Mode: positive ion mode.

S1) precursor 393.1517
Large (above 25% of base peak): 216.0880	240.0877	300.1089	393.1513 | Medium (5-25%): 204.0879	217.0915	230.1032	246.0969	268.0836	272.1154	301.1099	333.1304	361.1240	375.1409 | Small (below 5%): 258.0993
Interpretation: Tentatively COC(=O)NC(C(=O)OC)C(O)Cc1c(C)nc2n(C)c3nc[nH]c3c(=O)n12 (C16H20N6O6, [M+H]+). Eluted at 146 s.
Annotated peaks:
- 393.1513 C16H21N6O6+ (precursor)
- 375.1409 C16H19N6O5+ (loss of H2O)
- 333.1304 C14H17N6O4+ (loss of C2H4O2)
- 300.1089 C14H14N5O3+ (loss of C2H7NO3)
- 272.1154 C13H14N5O2+
- 268.0836 C13H10N5O2+
- 258.0993 C12H12N5O2+
- 246.0969 C10H16NO6+
Structure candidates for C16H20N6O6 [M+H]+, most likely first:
- COC(=O)NC(C(=O)OC)C(O)Cc1c(C)nc2n(C)c3nc[nH]c3c(=O)n12 0.67
- COC(=O)NC(CC(O)c1c(C)nc2n(C)c3nc[nH]c3c(=O)n12)C(=O)OC (in silico) 0.03
- none of these 0.30

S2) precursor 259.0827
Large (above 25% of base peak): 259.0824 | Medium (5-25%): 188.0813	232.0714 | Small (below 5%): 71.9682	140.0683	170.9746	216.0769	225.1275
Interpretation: C12H11N4O3+; most likely C12H10N4O3 as [M+H]+. No structure assigned. This scan alone may not settle the call. Eluted at 138 s.
Annotated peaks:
- 259.0824 C12H11N4O3+ (precursor)
- 232.0714 C11H10N3O3+ (loss of HCN)
- 216.0769 C11H10N3O2+ (loss of HNCO)
- 188.0813 C10H10N3O+ (loss of C2HNO2)
Structure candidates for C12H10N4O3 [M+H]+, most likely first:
- 11-hydroxylumichrome, Cc1cc2nc3[nH]c(=O)[nH]c(=O)c3nc2cc1CO 0.12
- 8-methoxy-7-methyl-1H-benzo[g]pteridine-2,4-dione, COc1cc2nc3[nH]c(=O)[nH]c(=O)c3nc2cc1C 0.03
- none of these 0.85

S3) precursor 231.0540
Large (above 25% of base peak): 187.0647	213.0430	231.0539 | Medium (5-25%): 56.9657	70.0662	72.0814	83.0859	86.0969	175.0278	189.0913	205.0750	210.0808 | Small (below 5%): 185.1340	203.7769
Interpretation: Reads as metal adduct ion. This scan alone may not settle the call. Eluted at 162 s.

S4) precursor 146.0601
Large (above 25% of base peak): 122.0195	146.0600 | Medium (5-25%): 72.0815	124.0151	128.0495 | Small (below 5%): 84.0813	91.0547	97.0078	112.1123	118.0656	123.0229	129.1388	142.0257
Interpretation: Ion formula C9H8NO+; adduct and structure open. Eluted at 138 s.

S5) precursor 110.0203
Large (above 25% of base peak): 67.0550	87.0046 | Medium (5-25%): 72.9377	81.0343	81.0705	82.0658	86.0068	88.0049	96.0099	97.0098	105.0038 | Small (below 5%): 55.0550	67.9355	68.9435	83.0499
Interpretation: Reads as magnesium adduct ion (MgC2H4N3O+). This scan alone may not settle the call. Eluted at 157 s.

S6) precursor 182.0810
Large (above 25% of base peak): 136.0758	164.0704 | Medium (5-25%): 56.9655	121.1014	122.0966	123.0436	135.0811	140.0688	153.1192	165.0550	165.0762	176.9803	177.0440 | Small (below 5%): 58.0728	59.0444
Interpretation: C9H12NO3+; most likely C9H11NO3 as [M+H]+. No structure assigned. Eluted at 154 s.
Annotated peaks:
- 165.0550 C9H9O3+ (loss of NH3)
- 164.0704 C9H10NO2+ (loss of H2O)
- 136.0758 C8H10NO+ (loss of CH2O2)
- 123.0436 C7H7O2+ (loss of C2H5NO)
Structure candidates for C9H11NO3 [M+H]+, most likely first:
- Tyrosine, NC(Cc1ccc(O)cc1)C(=O)O 0.13
- none of these 0.87

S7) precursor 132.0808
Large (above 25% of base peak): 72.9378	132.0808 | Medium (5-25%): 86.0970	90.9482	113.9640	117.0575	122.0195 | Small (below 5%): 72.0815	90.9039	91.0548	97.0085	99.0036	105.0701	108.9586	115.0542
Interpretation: Best ion formula, uncertain: C9H10N+. Eluted at 155 s.

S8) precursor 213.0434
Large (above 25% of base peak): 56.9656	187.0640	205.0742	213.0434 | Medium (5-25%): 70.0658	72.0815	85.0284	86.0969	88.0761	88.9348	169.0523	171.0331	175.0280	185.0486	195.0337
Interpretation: Precursor loses H2O to 195.0337, CO to 185.0486, C2H2O to 171.0331. By mass alone: 85.0284 C4H5O2+, 70.0658 C4H8N+. Often a marker: 70.0658 (proline immonium); isomers are possible. No formula scored well. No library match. Eluted at 162 s.

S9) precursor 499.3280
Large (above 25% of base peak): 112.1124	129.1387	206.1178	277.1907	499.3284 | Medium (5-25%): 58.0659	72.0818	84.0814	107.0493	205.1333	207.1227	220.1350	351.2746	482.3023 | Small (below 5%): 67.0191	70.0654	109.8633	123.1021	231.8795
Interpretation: Tentatively O=C(CCc1ccccc1O)NCCCNCCCCNCCCNC(=O)CCc1ccccc1O or a related isomer (C28H42N4O4, [M+H]+). Eluted at 147 s.
Annotated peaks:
- 499.3284 C28H43N4O4+ (precursor)
- 482.3023 C28H40N3O4+ (loss of NH3)
- 277.1907 C16H25N2O2+
- 206.1178 C12H16NO2+
- 205.1333 C12H17N2O+
- 129.1387 C7H17N2+
- 112.1124 C7H14N+
- 107.0493 C7H7O+
- 84.0814 C5H10N+
- 72.0818 C4H10N+
- 70.0654 C4H8N+
- 58.0659 C3H8N+
Structure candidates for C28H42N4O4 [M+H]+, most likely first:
- O=C(CCc1ccccc1O)NCCCNCCCCNCCCNC(=O)CCc1ccccc1O 0.17
- NCCCNCCCCN(CCCNC(=O)CCc1ccc(O)cc1)C(=O)CCc1ccc(O)cc1 (in silico) 0.07
- O=C(CCc1ccc(O)cc1)NCCCNCCCCNCCCNC(=O)CCc1ccc(O)cc1 0.04
- none of these 0.72

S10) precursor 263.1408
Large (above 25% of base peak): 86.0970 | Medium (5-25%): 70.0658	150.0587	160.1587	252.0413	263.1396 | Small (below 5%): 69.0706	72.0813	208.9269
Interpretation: C11H23N2O3S+; most likely C11H22N2O3S as [M+H]+. No structure assigned. Class: Carboxylic acids and derivatives. Eluted at 148 s.
Annotated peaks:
- 150.0587 C5H12NO2S+
- 86.0970 C5H12N+
- 72.0813 C4H10N+
- 70.0658 C4H8N+
- 69.0706 C5H9+
Structure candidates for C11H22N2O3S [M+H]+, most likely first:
- Leu-met, CSCCC(NC(=O)C(N)CC(C)C)C(=O)O 0.17
- H-Ile-Met-OH, CCC(C)C(N)C(=O)NC(CCSC)C(=O)O 0.07
- none of these 0.76

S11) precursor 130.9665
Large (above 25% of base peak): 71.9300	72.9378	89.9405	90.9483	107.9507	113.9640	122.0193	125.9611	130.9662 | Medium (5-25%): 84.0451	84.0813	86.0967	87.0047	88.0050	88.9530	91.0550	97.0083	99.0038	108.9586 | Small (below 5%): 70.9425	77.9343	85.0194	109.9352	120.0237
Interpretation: Reads as iron adduct ion (FeC2H5NO2+). Eluted at 140 s.

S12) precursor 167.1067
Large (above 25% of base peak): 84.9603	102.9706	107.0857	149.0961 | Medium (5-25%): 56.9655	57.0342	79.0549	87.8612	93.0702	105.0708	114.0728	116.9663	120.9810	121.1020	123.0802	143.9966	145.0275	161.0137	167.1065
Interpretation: Ion formula C10H15O2+; adduct and structure open. This scan alone may not settle the call. Some main peaks are unassigned, so the spectrum may be mixed. Eluted at 139 s.

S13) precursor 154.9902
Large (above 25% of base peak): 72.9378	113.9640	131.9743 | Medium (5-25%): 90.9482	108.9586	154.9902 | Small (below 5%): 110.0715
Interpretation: Reads as inorganic or metal-containing ion. Eluted at 140 s.

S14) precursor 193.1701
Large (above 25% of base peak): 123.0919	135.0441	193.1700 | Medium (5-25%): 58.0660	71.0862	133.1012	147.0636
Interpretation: Best ion formula, uncertain: C12H21N2+. Eluted at 137 s.
Annotated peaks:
- 193.1700 C12H21N2+ (precursor)
- 133.1012 C10H13+ (loss of C2H8N2)
- 123.0919 C7H11N2+ (loss of C5H10)
- 71.0862 C5H11+
- 58.0660 C3H8N+

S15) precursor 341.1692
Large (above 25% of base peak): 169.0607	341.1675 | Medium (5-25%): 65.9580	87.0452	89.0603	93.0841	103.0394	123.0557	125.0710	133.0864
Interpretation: By mass alone: 169.0607 C7H9N2O3+, 133.0864 C6H13O3+, 125.0710 C6H9N2O+, 123.0557 C6H7N2O+, 103.0394 C4H7O3+, 89.0603 C4H9O2+. Formula candidates: C16H25N2O6+ 0.17. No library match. Eluted at 137 s.

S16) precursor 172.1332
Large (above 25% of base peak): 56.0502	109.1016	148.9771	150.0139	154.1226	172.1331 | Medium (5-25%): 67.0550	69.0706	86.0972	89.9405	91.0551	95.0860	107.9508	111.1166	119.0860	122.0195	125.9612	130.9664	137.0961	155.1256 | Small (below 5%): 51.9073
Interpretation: Tentatively gabapentin, NCC1(CC(=O)O)CCCCC1 (C9H17NO2, [M+H]+). Eluted at 158 s.
Annotated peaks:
- 172.1331 C9H18NO2+ (precursor)
- 154.1226 C9H16NO+ (loss of H2O)
- 137.0961 C9H13O+ (loss of H2O + NH3)
- 119.0860 C9H11+ (loss of 2 H2O + NH3)
- 111.1166 C8H15+ (loss of CH3NO2)
- 109.1016 C8H13+ (loss of CH5NO2)
- 95.0860 C7H11+ (loss of C2H7NO2)
- 91.0551 C7H7+ (loss of C2H11NO2)
- 86.0972 C5H12N+ (loss of C4H6O2)
- 69.0706 C5H9+
- 67.0550 C5H7+
- 56.0502 C3H6N+
Structure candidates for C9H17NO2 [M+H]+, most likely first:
- gabapentin, NCC1(CC(=O)O)CCCCC1 0.69
- none of these 0.31

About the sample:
Organism: Rattus norvegicus
Acquired on: Q Exactive
Preparation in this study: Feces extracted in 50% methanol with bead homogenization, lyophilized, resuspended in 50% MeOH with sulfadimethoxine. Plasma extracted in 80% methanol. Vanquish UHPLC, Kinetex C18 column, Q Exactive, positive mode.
Latitude and longitude as deposited: 42.06 N, 87.67 W
Time: time point 4
Treatment: prebiotic diet (GOS and polydextrose)
Strain: Sprague Dawley
Extract: methanol-water methanol-water (1:1)
Material: feces
Method: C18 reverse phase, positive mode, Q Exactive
Sleep: sleep deprivation
Project: ONR Primary - Stool and Plasma
Repository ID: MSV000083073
